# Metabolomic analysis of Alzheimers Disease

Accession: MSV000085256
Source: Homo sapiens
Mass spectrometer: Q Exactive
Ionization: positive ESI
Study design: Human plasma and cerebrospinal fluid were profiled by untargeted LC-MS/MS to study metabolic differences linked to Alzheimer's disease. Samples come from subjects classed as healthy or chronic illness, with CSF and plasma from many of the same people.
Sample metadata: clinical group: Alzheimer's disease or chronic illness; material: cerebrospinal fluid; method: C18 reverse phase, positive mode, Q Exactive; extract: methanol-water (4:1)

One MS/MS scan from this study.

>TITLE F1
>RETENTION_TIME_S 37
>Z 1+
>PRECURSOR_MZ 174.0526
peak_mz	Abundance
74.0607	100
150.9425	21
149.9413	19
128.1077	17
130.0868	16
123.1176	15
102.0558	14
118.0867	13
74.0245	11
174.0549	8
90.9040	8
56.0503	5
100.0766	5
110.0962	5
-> Tentative composition C8H9NNaO2+. This ion alone may not settle the call.
